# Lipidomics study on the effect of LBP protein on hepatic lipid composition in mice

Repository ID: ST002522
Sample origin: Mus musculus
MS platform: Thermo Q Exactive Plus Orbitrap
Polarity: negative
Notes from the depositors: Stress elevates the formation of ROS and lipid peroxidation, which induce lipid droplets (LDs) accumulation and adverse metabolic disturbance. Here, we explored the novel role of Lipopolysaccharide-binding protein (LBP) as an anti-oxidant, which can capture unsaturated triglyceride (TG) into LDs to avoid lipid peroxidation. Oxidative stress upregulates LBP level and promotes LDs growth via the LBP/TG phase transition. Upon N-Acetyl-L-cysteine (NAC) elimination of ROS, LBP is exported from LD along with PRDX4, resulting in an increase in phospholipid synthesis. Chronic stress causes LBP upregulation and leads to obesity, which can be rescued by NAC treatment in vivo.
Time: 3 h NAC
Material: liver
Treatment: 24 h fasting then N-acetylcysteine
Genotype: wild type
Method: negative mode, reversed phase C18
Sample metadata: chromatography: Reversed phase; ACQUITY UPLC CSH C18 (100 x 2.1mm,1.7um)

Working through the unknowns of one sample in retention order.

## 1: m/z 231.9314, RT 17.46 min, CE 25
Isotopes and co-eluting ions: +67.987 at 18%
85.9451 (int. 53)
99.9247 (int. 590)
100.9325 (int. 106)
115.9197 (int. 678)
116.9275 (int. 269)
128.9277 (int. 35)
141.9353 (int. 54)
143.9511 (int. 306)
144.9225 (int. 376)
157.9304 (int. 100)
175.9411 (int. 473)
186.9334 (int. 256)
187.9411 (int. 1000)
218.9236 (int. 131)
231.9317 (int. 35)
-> Likely inorganic or metal-containing ion. Estimated probability 0.80.

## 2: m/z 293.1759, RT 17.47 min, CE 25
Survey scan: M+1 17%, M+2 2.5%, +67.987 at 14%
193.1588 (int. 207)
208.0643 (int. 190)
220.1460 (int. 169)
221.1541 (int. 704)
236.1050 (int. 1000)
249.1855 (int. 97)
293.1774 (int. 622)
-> Candidate ion formulas, none certain: C17H25O4- (51% of fragment height). Assuming C17H25O4-: main product ions: 249.1855 C16H25O2-, 221.1541 C14H21O2-, 193.1588 C13H21O-.

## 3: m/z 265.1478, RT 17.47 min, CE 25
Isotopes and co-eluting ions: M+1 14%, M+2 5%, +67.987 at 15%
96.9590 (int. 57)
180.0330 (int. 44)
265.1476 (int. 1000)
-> Tentative composition C12H25O4S-. This scan alone may not settle the call.

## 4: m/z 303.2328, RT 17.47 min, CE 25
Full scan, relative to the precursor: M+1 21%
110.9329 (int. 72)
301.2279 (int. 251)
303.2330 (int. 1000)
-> The ion is C20H31O2-. This scan alone may not settle the call.

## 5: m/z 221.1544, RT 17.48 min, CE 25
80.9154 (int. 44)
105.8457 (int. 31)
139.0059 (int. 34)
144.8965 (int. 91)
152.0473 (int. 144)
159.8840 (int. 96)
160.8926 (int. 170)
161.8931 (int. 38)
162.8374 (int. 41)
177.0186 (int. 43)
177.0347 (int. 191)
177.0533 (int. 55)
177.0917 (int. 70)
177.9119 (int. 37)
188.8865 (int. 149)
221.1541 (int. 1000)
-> The ion is C14H21O2-. May be an in-source fragment. The spectrum may be mixed.

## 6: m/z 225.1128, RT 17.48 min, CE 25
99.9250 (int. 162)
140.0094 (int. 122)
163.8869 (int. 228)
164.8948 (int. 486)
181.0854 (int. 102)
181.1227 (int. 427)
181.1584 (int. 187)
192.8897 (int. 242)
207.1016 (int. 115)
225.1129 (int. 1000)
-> Precursor loses CO2 to 181.1227. The spectrum may be mixed.

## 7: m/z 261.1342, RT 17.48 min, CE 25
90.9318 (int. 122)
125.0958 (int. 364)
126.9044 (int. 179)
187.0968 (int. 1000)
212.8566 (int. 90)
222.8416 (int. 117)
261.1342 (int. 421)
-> Tentative composition C12H21O6-. This scan alone may not settle the call. Estimated probability 0.83. The spectrum may be mixed.
Peaks: m/z 261.1342 precursor; m/z 187.0968 C9H15O4- (loss of C3H6O2)

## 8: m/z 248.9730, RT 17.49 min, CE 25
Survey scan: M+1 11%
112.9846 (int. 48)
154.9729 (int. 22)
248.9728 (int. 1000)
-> Likely inorganic or metal-containing ion. This scan alone may not settle the call. Estimated probability 0.78.
